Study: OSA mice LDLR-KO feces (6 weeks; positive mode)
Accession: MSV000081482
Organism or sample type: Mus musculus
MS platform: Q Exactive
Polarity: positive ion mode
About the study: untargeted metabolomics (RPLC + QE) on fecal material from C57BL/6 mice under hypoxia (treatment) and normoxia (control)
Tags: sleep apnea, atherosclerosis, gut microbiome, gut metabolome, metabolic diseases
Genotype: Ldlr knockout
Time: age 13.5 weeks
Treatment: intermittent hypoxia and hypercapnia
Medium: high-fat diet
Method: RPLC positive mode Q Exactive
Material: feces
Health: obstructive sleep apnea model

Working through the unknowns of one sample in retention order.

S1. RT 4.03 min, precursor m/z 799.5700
STRONG (> 30 %)	355.2630 [C24H35O2+] / 373.2734 [C24H37O3+]
MEDIUM (5–30 %)	356.2662 / 337.2520 [C24H33O+] / 159.1167 [C12H15+] / 374.2770 / 161.1324 [C12H17+] / 147.1170 [C11H15+] / 173.1327 [C13H17+] / 213.1641 [C16H21+] / 319.2412 [C24H31+] / 135.1170 [C10H15+] / 81.0699 [C6H9+] / 109.1013 [C8H13+] / 207.1383 [C13H19O2+] / 199.1482 [C15H19+]
WEAK (≤ 5 %)	338.2556 / 121.1012 [C9H13+] / 145.1014 [C11H13+] / 95.0855 [C7H11+] / 119.0857 [C9H11+] / 105.0699 [C8H9+] / 185.1328 [C14H17+] / 133.1013 [C10H13+] / 175.1483 / 149.1327 / 195.1379 / 131.0858 / 193.1225 / 255.2104 / 227.1789 / 101.0596
ID: Tentative composition C48H79O9+. This ion alone may not settle the call.

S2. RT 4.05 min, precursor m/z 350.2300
STRONG (> 30 %)	269.1895 [C19H25O+ loss of CH7NO3] / 315.1952 [C20H27O3+ loss of H2O + NH3] / 297.1841 [C20H25O2+ loss of 2 H2O + NH3] / 305.2104 [C19H29O3+ loss of CH3NO] / 251.1790 [C19H23+ loss of CH9NO4]
MEDIUM (5–30 %)	270.1928 / 316.1984 / 287.2001 [C19H27O2+ loss of CH5NO2] / 259.2055 [C18H27O+ loss of C2H5NO3] / 298.1872 / 125.0962 [C8H13O+] / 195.1171 / 126.0220 / 135.1171 [C10H15+] / 252.1824 / 121.1014 [C9H13+] / 124.0760 / 95.0855 [C7H11+] / 149.1327 [C11H17+] / 109.1012 [C8H13+] / 107.0857 [C8H11+] / 333.2115 / 286.1877 / 285.1836 [C19H25O2+ loss of CH7NO2] / 306.2131 / 81.0700 [C6H9+] / 231.2107 [C17H27+] / 269.1626 / 229.1957 [C17H25+] / 175.1143 / 241.1947 [C18H25+]
WEAK (≤ 5 %)	213.1275 / 334.2075 / 189.1277 [C13H17O+] / 147.1169 [C11H15+] / 149.0981
ID: [M+NH4]+ of C20H28O4; a weak lead is CC(C)(O)c1ccc2c(c1)C(O)CC1C(C)(C(=O)O)CCCC21C or something close to it.
Ranked candidates for C20H28O4 [M+NH4]+: CC(C)(O)c1ccc2c(c1)C(O)CC1C(C)(C(=O)O)CCCC21C 0.27; CC(CO)c1ccc2c(c1)C(O)CC1C(C)(C(=O)O)CCCC21C 0.12; 1beta,7beta-Dihydroxydehydroabietic acid, CC(C)c1ccc2c(c1)C(O)CC1C(C)(C(=O)O)CCC(O)C21C 0.05; CC(C)(O)c1ccc2c(c1)CCC1C(C)(C(=O)O)CCC(O)C21C 0.03; CC(O)(CO)c1ccc2c(c1)CCC1C(C)(C(=O)O)CCCC21C 0.03; not listed 0.50

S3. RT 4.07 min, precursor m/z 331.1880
STRONG (> 30 %)	203.1068 [C13H15O2+] / 285.1841 [C19H25O2+ loss of CH2O2] / 331.1897 [C20H27O4+ (precursor)] / 269.1894 [C19H25O+ loss of CH2O3] / 193.1225 [C12H17O2+] / 239.1792 [C18H23+ loss of C2H4O4] / 157.1011 [C12H13+] / 109.1012 [C8H13+] / 315.1949 / 147.1169 [C11H15+]
MEDIUM (5–30 %)	107.0855 [C8H11+] / 251.1789 [C19H23+ loss of CH4O4] / 297.1841 / 211.1481 [C16H19+] / 267.1737 [C19H23O+ loss of CH2O2 + H2O] / 153.0910 [C9H13O2+] / 95.0855 [C7H11+] / 286.1875 / 163.0753 [C10H11O2+] / 117.0698 [C9H9+] / 204.1101 / 131.0856 [C10H11+] / 93.0698 [C7H9+] / 81.0700 [C6H9+] / 133.1013 [C10H13+] / 143.0857 [C11H11+] / 189.0911 [C12H13O2+] / 183.1168 [C14H15+] / 155.0854 [C12H11+] / 313.1787 [C20H25O3+ loss of H2O] / 229.1222 [C15H17O2+] / 287.1996 [C19H27O2+ loss of CO2] / 279.2312 / 215.1064 [C14H15O2+] / 145.1012 [C11H13+] / 169.1011 [C13H13+]
ID: Ion C20H27O4+, likely [M+H]+ of C20H26O4; structure open.
Ranked candidates for C20H26O4 [M+H]+: CC(C(=O)O)c1ccc2c(c1)CCC1C(C)(C(=O)O)CCCC21C 0.18; 15-Hydroxy-7-oxodehydroabietic acid, CC(C)(O)c1ccc2c(c1)C(=O)CC1C(C)(C(=O)O)CCCC21C 0.05; not listed 0.77

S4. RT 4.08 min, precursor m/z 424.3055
STRONG (> 30 %)	371.2579 [C24H35O3+ loss of 2 H2O + NH3] / 353.2472 [C24H33O2+ loss of H9NO3] / 389.2684 [C24H37O4+ loss of H2O + NH3] / 355.2626
MEDIUM (5–30 %)	372.2613 / 373.2725 / 354.2508 / 335.2364 [C24H31O+ loss of H11NO4] / 407.2796 [C24H39O5+ loss of NH3] / 159.1167 [C12H15+] / 213.1638 [C16H21+] / 390.2721 / 325.2517 [C23H33O+ loss of CH9NO4] / 145.1013 [C11H13+] / 147.1169 [C11H15+] / 227.1429 [C16H19O+] / 107.0855 [C8H11+] / 245.1532 / 337.2513 / 231.1742 [C16H23O+] / 161.1324 [C12H17+] / 95.0855 [C7H11+] / 121.1012 [C9H13+] / 211.1483 [C16H19+] / 229.1586 [C16H21O+] / 197.1328 [C15H17+] / 199.1483 [C15H19+] / 133.1013 [C10H13+] / 317.2250 / 109.1012 [C8H13+] / 81.0700 [C6H9+] / 157.1011 [C12H13+] / 307.2413 [C23H31+] / 185.1326 [C14H17+] / 119.0856 [C9H11+] / 225.1635 [C17H21+]
ID: Tentatively 3-alpha-7-beta-12-keto, CC(CCC(=O)O)C1CCC2C3C(O)CC4CC(O)CCC4(C)C3CC(=O)C12C (C24H38O5, [M+NH4]+). Class: Steroids and steroid derivatives.
Ranked candidates for C24H38O5 [M+NH4]+: 3-alpha-7-beta-12-keto, CC(CCC(=O)O)C1CCC2C3C(O)CC4CC(O)CCC4(C)C3CC(=O)C12C 0.55; 3alpha,12beta-Dihydroxy-11-oxo-5beta-cholan-24-oic Acid, CC(CCC(=O)O)C1CCC2C3CCC4CC(O)CCC4(C)C3C(=O)C(O)C12C 0.12; CC(CCC(=O)O)C1CCC2C3CCC4CC(O)CC(=O)C4(C)C3CC(O)C12C 0.07; 3alpha,9alpha-Dihydroxy-11-oxo-5beta-cholan-24-oic Acid, CC(CCC(=O)O)C1CCC2C3CCC4CC(O)CCC4(C)C3(O)C(=O)CC12C 0.07; 6beta,12alpha-Dihydroxy-3-oxo-5beta-cholan-24-oic Acid, CC(CCC(=O)O)C1CCC2C3CC(O)C4CC(=O)CCC4(C)C3CC(O)C12C 0.04; not listed 0.15

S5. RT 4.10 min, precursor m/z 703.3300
STRONG (> 30 %)	290.1017 [C15H16NO5+] / 292.1170 [C15H18NO5+] / 455.1803 / 343.1648 [C19H23N2O4+] / 578.2485 [C31H36N3O8+] / 415.1859 [C22H27N2O6+] / 381.1439 [C21H21N2O5+] / 453.1655 [C24H25N2O7+]
MEDIUM (5–30 %)	454.1715 / 580.2650 [C31H38N3O8+] / 456.1882 / 382.1493 [C18H24NO8+] / 579.2549 [C31H37N3O8+•] / 206.0814 [C11H12NO3+] / 323.1435 / 411.1634 [C20H27O9+] / 180.1044 / 591.3297 / 291.1143 / 353.1541 / 166.0886 / 322.1364 / 383.1650 [C26H23O3+] / 412.1687 / 299.1674
WEAK (≤ 5 %)	162.0922 [C10H12NO+] / 437.1769 / 70.0659 / 355.2643 / 86.0970 / 413.1754 / 288.0894 / 124.0770 / 126.0925 / 395.1645 / 264.1257
ID: Tentative composition C38H47N4O9+. A better scan would help confirm this.

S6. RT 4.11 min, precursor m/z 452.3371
STRONG (> 30 %)	182.1178 [C10H16NO2+] / 389.2690 [C24H37O4+ loss of C2H9NO] / 126.0221 / 165.0910 [C10H13O2+] / 371.2577 [C24H35O3+ loss of C2H11NO2] / 353.2473 [C24H33O2+ loss of C2H13NO3] / 95.0855 [C7H11+] / 109.1023 / 86.0973 / 81.0706 [C6H9+] / 295.2058
MEDIUM (5–30 %)	147.1186 / 133.1030 / 121.1026 / 159.1186 / 161.1352 / 107.0865 [C8H11+] / 328.1582 / 452.3414 [C26H46NO5+ (precursor)] / 119.0869 / 114.0559 / 407.2830 / 355.2668 / 381.3207 / 199.1504 / 145.1030 / 213.1662 / 131.0867 / 187.1501 / 105.0707 [C8H9+] / 123.0816 [C8H11O+] / 372.2678 [C24H36O3+•] / 399.3310 / 171.1182 / 325.2558 / 135.1178 [C10H15+]
ID: Tentative composition C26H46NO5+. A better scan would help confirm this.

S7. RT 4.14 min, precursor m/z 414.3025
STRONG (> 30 %)	355.2631 [C24H35O2+ loss of C2H5NO] / 159.1168 [C12H15+] / 147.1170 [C11H15+]
MEDIUM (5–30 %)	356.2663 / 145.1014 [C11H13+] / 161.1326 [C12H17+] / 290.1014 / 337.2525 [C24H33O+ loss of C2H7NO2] / 105.0700 [C8H9+] / 133.1013 [C10H13+] / 81.0700 [C6H9+] / 95.0855 [C7H11+] / 135.1171 [C10H15+] / 121.1014 [C9H13+] / 292.1174 / 173.1327 [C13H17+] / 107.0856 [C8H11+] / 119.0857 [C9H11+] / 373.2736 [C24H37O3+ loss of C2H3N] / 213.1637 [C16H21+] / 199.1485 [C15H19+] / 131.0856 [C10H11+] / 230.1245 / 149.1345 / 93.0700 [C7H9+] / 109.1012 [C8H13+] / 175.1482 [C13H19+] / 319.2417 [C24H31+ loss of C2H9NO3] / 187.1484 [C14H19+] / 185.1354 / 207.1415 / 195.1411 / 227.1799 [C17H23+] / 177.1273 [C12H17O+] / 157.1012 [C12H13+] / 206.0844
ID: [M+H-2H2O]+ of C26H43NO5; a weak lead is Glycoursodeoxycholic acid, CC(CCC(=O)NCC(=O)O)C1CCC2C3C(O)CC4CC(O)CCC4(C)C3CCC12C or something close to it. Class: Steroids and steroid derivatives.
Ranked candidates: Glycoursodeoxycholic acid, CC(CCC(=O)NCC(=O)O)C1CCC2C3C(O)CC4CC(O)CCC4(C)C3CCC12C as [M+H-2H2O]+ 0.20; Glycohyodeoxycholic acid, CC(CCC(=O)NCC(=O)O)C1CCC2C3CC(O)C4CC(O)CCC4(C)C3CCC12C as [M+H-2H2O]+ 0.08; CC(CCC(=O)O)C1CCC2C3C(O)CC4CC(OC(=O)CN)CCC4(C)C3CCC12C as [M+H-2H2O]+ 0.07; CC(CCC(=O)NCC(=O)O)C1CCC2C3CC=C4CC(O)CCC4(C)C3CCC12C as [M+H-H2O]+ 0.04; not listed 0.61

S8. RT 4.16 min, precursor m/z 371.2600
STRONG (> 30 %)	355.2626 / 159.1166 [C12H15+] / 161.1322 [C12H17+] / 147.1167 [C11H15+]
MEDIUM (5–30 %)	135.1168 [C10H15+] / 173.1324 [C13H17+] / 81.0699 [C6H9+] / 95.0854 [C7H11+] / 145.1011 [C11H13+] / 337.2516 / 133.1012 [C10H13+] / 121.1011 [C9H13+] / 105.0698 [C8H9+] / 149.1323 [C11H17+] / 109.1011 [C8H13+] / 107.0854 [C8H11+] / 119.0855 [C9H11+] / 199.1481 [C15H19+] / 213.1636 [C16H21+] / 175.1479 [C13H19+] / 93.0698 [C7H9+] / 177.1273 [C12H17O+] / 131.0855 [C10H11+] / 185.1324 [C14H17+] / 101.0596 [C5H9O2+] / 99.0439 [C5H7O2+] / 195.1378 [C12H19O2+] / 193.1223 [C12H17O2+] / 207.1377 [C13H19O2+] / 319.2411 / 187.1480 [C14H19+] / 181.1222 [C11H17O2+] / 227.1788 [C17H23+] / 241.1947 [C18H25+] / 67.0544 [C5H7+] / 165.1272 [C11H17O+]
ID: The ion is C24H35O3+. Class: Steroids and steroid derivatives.
Ranked candidates for C24H38O5 [M+H-2H2O]+: CC(CCC(=O)O)C1CCC2C3C(O)C(=O)C4CC(O)CCC4(C)C3CCC12C 0.10; not listed 0.90

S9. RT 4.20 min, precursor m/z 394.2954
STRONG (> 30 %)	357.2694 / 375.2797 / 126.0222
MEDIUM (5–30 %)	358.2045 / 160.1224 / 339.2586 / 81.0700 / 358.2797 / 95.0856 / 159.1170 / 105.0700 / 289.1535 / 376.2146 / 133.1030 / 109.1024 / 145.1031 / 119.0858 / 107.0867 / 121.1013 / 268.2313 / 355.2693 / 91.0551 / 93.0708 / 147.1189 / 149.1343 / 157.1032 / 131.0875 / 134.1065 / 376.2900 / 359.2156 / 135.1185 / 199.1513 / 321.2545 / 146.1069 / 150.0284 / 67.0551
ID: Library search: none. Formula: undetermined. Small ions: 159.1170 C12H15+, 121.1013 C9H13+, 119.0858 C9H11+, 105.0700 C8H9+, 95.0856 C7H11+, 93.0708 C7H9+, 91.0551 C7H7+, 81.0700 C6H9+, 67.0551 C5H7+.

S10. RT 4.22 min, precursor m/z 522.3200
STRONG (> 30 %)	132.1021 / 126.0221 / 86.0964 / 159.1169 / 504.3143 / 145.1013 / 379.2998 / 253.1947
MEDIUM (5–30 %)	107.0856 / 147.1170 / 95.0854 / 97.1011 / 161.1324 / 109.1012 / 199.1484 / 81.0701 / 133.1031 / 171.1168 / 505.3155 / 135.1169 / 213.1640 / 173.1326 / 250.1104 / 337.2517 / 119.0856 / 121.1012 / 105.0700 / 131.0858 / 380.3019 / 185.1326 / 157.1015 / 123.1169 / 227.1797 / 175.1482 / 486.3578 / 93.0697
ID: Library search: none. Formula: undetermined. Small ions: 173.1326 C13H17+, 171.1168 C13H15+, 161.1324 C12H17+, 159.1169 C12H15+, 157.1015 C12H13+, 147.1170 C11H15+, 145.1013 C11H13+, 135.1169 C10H15+, 131.0858 C10H11+, 123.1169 C9H15+, 121.1012 C9H13+, 119.0856 C9H11+, 109.1012 C8H13+, 107.0856 C8H11+, 105.0700 C8H9+, 97.1011 C7H13+, 95.0854 C7H11+, 93.0697 C7H9+, 86.0964 C5H12N+, 81.0701 C6H9+.

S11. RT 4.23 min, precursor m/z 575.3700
STRONG (> 30 %)	504.3148 [C29H46NO4S+ loss of H9NO3] / 522.3256 [C29H48NO5S+ loss of 2 H2O + NH3] / 126.0221 [C2H8NO3S+] / 159.1168 [C12H15+] / 145.1013 [C11H13+] / 379.3004 / 505.3188 / 523.3288
MEDIUM (5–30 %)	253.1950 [C19H25+] / 109.1012 [C8H13+] / 97.1021 [C7H13+] / 147.1187 / 250.1143 [C13H18N2OS+•] / 107.0865 [C8H11+] / 133.1029 / 199.1514 [C12H23S+] / 213.1668 [C13H25S+] / 161.1346 / 95.0863 [C7H11+] / 81.0707 [C6H9+] / 380.3105 / 227.1825 [C14H27S+] / 135.1183 / 173.1349 [C10H21S+] / 171.1186 / 121.1030 / 86.0973 [C5H12N+] / 281.2299 [C18H33S+] / 122.0726 [C8H10O+•] / 123.1179 [C9H15+] / 187.1517 [C11H23S+] / 184.0761 [C12H10NO+] / 185.1346 / 157.1029 / 124.0877 / 524.3375
ID: [M+NH4]+ of C29H51NO7S; a weak lead is CC(CCCC(C)C1CCC2C3C(O)CC4CC(O)CCC4(C)C3CC(O)C12C)C(=O)NCCS(=O)(=O)O or something close to it. Class: Steroids and steroid derivatives.
Ranked candidates for C29H51NO7S [M+NH4]+: CC(CCCC(C)C1CCC2C3C(O)CC4CC(O)CCC4(C)C3CC(O)C12C)C(=O)NCCS(=O)(=O)O 0.27; CC(CCCC(C)C1CCC2C3C(O)CC4CC(O)CC(O)C4(C)C3CCC12C)C(=O)NCCS(=O)(=O)O 0.03; not listed 0.70

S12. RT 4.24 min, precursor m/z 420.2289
STRONG (> 30 %)	295.1433 [C18H19N2O2+] / 166.0863 [C9H12NO2+] / 130.0653 [C9H8N+]
MEDIUM (5–30 %)	296.1466 / 180.1020 [C10H14NO2+] / 291.1696 [C16H23N2O3+] / 303.1695 [C17H23N2O3+] / 167.0898
WEAK (≤ 5 %)	131.0686 / 164.0705
ID: Tentative composition C25H30N3O3+.

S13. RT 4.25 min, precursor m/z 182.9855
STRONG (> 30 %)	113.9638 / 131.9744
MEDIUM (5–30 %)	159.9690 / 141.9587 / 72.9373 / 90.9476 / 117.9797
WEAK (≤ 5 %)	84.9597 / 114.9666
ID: Reads as inorganic or metal-containing ion.

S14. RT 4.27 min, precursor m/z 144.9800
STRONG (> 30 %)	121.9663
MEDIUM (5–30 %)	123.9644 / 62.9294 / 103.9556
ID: Reads as inorganic or metal-containing ion.

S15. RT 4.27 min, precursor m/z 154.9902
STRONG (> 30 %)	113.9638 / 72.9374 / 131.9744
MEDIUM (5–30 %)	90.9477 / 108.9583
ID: Reads as inorganic or metal-containing ion.

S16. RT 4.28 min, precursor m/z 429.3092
STRONG (> 30 %)	411.2901 / 95.0855 [C7H11+] / 147.1171 [C11H15+] / 159.1167 [C12H15+] / 145.1014 [C11H13+] / 161.1326 [C12H17+] / 353.2470 / 81.0700 [C6H9+] / 107.0857 [C8H11+] / 121.1012 [C9H13+] / 281.2259 / 393.2788 / 109.1013 [C8H13+] / 133.1031 / 119.0857 [C9H11+] / 135.1187 / 412.2932 / 173.1328 [C13H17+] / 93.0698 [C7H9+] / 133.0650 [C9H9O+] / 171.1194 / 105.0712 / 253.1955 [C19H25+] / 157.1032 / 131.0857 [C10H11+] / 187.1485 [C14H19+]
MEDIUM (5–30 %)	211.1478 [C16H19+] / 101.0609 / 413.3061 / 199.1489 [C15H19+] / 213.1641 [C16H21+] / 185.1329 [C14H17+] / 201.1643 [C15H21+] / 149.1330 [C11H17+] / 241.1945 [C18H25+] / 335.2393
ID: Tentative composition C21H41N4O5+. The call may need more than this one scan.
